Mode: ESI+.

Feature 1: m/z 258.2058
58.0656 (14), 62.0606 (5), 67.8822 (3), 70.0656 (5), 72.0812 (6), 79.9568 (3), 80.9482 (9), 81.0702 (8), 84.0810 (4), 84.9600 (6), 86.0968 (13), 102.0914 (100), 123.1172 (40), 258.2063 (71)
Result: C14H28NO3+; most likely C14H27NO3 as [M+H]+. No structure assigned. It comes off at 91 s.
Peaks: 58.0656: C3H8N+; 62.0606: C2H8NO+; 70.0656: C4H8N+; 72.0812: C4H10N+; 81.0702: C6H9+; 84.0810: C5H10N+; 86.0968: C5H12N+; 102.0914: C5H12NO+; 123.1172: C9H15+; 258.2063: C14H28NO3+ (precursor)
Possible structures for C14H27NO3 [M+H]+ (probability): CCC(=O)OC1CC(C)(C)N(CCO)C(C)(C)C1 (in silico) 6%; CCOC(=O)C1CC(C)(C)N(CCO)C(C)(C)C1 6%; other 88%

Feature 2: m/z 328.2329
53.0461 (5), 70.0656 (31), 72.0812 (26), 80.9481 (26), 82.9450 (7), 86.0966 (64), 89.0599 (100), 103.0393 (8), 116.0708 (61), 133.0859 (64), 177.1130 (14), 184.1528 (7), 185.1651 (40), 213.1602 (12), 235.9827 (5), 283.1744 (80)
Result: Ion formula probably C14H34NO7+. It comes off at 92 s.
Peaks: 89.0599: C4H9O2+; 103.0393: C4H7O3+; 133.0859: C6H13O3+; 177.1130: C8H17O4+; 283.1744: C12H27O7+ loss of C2H7N

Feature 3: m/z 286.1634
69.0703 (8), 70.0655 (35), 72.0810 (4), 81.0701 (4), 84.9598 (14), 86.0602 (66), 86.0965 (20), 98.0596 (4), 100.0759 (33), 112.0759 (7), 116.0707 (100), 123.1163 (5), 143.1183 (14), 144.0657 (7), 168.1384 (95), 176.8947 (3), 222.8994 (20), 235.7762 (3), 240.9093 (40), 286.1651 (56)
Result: Ion formula probably C14H24NO5+. A better scan would help confirm this. It comes off at 93 s.
Peaks: 69.0703: C5H9+; 70.0655: C4H8N+; 81.0701: C6H9+; 86.0602: C4H8NO+; 86.0965: C5H12N+; 98.0596: C5H8NO+; 100.0759: C5H10NO+; 112.0759: C6H10NO+; 116.0707: C5H10NO2+; 123.1163: C9H15+; 144.0657: C6H10NO3+; 168.1384: C10H18NO+; 286.1651: C14H24NO5+ (precursor)

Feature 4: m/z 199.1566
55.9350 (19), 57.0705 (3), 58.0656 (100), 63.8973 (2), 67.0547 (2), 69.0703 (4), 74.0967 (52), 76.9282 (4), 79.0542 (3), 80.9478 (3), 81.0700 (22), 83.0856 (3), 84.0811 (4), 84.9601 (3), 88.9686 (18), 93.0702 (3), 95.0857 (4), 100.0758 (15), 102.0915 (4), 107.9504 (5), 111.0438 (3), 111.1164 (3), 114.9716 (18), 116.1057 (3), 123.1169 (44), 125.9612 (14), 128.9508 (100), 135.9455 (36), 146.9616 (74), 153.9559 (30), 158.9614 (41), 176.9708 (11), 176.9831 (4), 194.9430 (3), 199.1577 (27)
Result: Ion formula probably C9H19N4O+. This spectrum alone may not be enough to confirm it. Some main peaks are unassigned, so the spectrum may be mixed. It comes off at 94 s.

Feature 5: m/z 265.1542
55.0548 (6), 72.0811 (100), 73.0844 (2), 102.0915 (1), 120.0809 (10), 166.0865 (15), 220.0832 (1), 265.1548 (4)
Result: [M+H]+ of C14H20N2O3; probably Valylphenylalanine, CC(C)C(N)C(=O)NC(Cc1ccccc1)C(=O)O or a near isomer. It comes off at 94 s.
Peaks: 55.0548: C4H7+; 72.0811: C4H10N+; 120.0809: C8H10N+; 166.0865: C9H12NO2+ loss of C5H9NO; 265.1548: C14H21N2O3+ (precursor)
Possible structures for C14H20N2O3 [M+H]+ (probability): Valylphenylalanine, CC(C)C(N)C(=O)NC(Cc1ccccc1)C(=O)O 77%; other 23%

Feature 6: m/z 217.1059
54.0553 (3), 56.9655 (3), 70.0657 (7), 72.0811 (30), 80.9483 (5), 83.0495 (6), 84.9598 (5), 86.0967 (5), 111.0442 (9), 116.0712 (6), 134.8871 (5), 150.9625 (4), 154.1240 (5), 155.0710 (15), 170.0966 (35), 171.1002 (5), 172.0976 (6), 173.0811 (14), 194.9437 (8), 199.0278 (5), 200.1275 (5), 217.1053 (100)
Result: Ion formula probably C9H14N4NaO+. A better scan would help confirm this. It comes off at 95 s.

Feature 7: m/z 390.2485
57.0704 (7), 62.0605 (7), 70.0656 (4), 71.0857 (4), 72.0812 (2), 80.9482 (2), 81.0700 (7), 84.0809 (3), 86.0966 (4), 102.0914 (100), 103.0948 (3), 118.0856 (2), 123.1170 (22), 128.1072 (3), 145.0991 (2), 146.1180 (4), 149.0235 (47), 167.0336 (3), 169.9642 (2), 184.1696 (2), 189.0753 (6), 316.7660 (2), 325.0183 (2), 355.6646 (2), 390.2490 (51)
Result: C19H36NO7+; most likely C19H35NO7 as [M+H]+. No structure assigned. It comes off at 95 s.
Peaks: 57.0704: C4H9+; 62.0605: C2H8NO+; 71.0857: C5H11+; 81.0700: C6H9+; 102.0914: C5H12NO+; 123.1170: C9H15+; 149.0235: C8H5O3+; 189.0753: C8H13O5+; 390.2490: C19H36NO7+ (precursor)
Possible structures for C19H35NO7 [M+H]+ (probability): CC1(C)CC(OC(=O)CCC(=O)OCCOCCO)CC(C)(C)N1CCO (in silico) 16%; other 84%

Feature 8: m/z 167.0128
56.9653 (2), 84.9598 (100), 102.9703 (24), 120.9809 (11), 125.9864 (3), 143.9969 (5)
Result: Probably not a sample metabolite as such: calcium adduct ion, CaC5H7N2O2+. It comes off at 96 s.

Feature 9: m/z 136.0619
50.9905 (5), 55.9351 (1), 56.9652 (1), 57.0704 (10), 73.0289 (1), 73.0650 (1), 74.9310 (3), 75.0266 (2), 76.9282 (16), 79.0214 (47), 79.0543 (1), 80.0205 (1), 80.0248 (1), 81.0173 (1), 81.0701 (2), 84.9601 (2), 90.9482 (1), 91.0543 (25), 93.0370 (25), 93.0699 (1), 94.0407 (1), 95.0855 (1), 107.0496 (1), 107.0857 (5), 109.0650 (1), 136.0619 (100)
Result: Ion formula probably C5H6N5+. Some main peaks are unassigned, so the spectrum may be mixed. It comes off at 96 s.

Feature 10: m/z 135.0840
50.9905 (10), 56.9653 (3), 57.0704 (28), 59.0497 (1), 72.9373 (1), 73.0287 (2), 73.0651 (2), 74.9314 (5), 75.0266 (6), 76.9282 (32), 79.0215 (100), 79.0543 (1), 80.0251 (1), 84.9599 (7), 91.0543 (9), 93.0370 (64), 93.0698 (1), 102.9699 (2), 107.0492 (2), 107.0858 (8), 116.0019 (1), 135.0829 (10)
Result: C6H15OS+; most likely C6H14OS as [M+H]+. No structure assigned. It comes off at 97 s.
Peaks: 50.9905: H3OS+ loss of C6H12; 57.0704: C4H9+ loss of C2H6OS; 75.0266: C3H7S+ loss of C3H8O; 79.0215: C2H7OS+ loss of C4H8; 93.0370: C3H9OS+ loss of C3H6; 135.0829: C6H15OS+ (precursor)

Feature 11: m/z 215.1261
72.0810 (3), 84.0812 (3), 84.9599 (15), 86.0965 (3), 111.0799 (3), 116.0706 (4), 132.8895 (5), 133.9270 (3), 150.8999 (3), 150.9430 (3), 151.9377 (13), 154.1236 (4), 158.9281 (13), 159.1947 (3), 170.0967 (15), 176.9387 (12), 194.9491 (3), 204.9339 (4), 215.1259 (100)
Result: Reads as inorganic or metal-containing ion. A better scan would help confirm this. It comes off at 98 s.

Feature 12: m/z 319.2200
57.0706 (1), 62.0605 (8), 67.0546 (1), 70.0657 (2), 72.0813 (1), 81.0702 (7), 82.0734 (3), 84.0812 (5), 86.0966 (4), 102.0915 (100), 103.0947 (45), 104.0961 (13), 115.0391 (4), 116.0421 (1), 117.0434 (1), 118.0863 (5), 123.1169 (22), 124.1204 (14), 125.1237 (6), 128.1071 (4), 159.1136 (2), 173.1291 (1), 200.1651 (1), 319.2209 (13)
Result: Small ions: 123.1169 C9H15+, 118.0863 C5H12NO2+, 84.0812 C5H10N+, 81.0702 C6H9+, 62.0605 C2H8NO+. It comes off at 98 s.

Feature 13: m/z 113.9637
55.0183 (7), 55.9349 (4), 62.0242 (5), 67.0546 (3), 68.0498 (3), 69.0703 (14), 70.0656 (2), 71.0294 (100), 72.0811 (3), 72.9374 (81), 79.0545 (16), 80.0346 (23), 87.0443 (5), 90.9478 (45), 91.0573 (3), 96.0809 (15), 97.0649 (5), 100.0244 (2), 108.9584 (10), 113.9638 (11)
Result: Probably not a sample metabolite as such: iron adduct ion, FeC2H4NO+. A better scan would help confirm this. It comes off at 98 s.

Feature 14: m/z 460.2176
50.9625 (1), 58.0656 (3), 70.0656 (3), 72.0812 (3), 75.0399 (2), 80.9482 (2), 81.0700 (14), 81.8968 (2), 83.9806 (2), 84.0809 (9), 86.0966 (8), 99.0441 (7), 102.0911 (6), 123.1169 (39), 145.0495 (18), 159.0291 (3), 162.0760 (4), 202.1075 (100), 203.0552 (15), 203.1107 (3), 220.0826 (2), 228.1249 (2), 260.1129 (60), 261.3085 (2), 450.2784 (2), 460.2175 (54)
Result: Ion formula probably C21H34NO10+. It comes off at 99 s.
Peaks: 81.0700: C6H9+; 84.0809: C5H10N+; 86.0966: C5H12N+; 99.0441: C5H7O2+; 102.0911: C5H12NO+; 123.1169: C9H15+; 145.0495: C6H9O4+; 202.1075: C9H16NO4+; 203.0552: C8H11O6+; 260.1129: C11H18NO6+; 460.2175: C21H34NO10+ (precursor)
Possible structures for C21H33NO10 [M+H]+ (probability): CC1(C)CC(OC(=O)CCC(=O)O)CC(C)(C)N1CCOC(=O)CCC(=O)OCC(=O)O (in silico) 11%; other 89%

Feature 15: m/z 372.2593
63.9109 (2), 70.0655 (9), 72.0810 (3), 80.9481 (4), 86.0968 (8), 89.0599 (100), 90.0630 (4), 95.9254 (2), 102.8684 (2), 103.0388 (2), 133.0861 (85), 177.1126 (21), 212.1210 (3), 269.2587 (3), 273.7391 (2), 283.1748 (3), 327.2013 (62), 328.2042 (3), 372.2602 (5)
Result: C16H38NO8+; most likely C16H34O8 as [M+NH4]+. No structure assigned. It comes off at 99 s.
Peaks: 89.0599: C4H9O2+; 133.0861: C6H13O3+; 177.1126: C8H17O4+; 327.2013: C14H31O8+ loss of C2H7N; 372.2602: C16H38NO8+ (precursor)
Possible structures for C16H34O8 [M+NH4]+ (probability): CCOCCOCCOCCOCCOCCOCCOCCO 30%; CCC(O)COCCOCCOCCOCCOCCOCCO 5%; other 65%

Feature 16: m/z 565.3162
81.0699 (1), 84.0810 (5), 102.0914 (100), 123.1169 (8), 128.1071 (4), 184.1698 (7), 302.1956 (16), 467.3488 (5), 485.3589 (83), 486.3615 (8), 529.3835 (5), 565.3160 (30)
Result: Mass differences fit SO3 to 485.3589. Small ions: 123.1169 C9H15+. It comes off at 101 s.

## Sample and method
Source given for the study: environmental samples
Acquired on: Q Exactive
Preparation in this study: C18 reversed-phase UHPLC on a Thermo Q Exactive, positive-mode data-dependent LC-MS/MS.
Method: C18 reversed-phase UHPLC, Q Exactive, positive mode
Title: EMP 500 Metabolomics
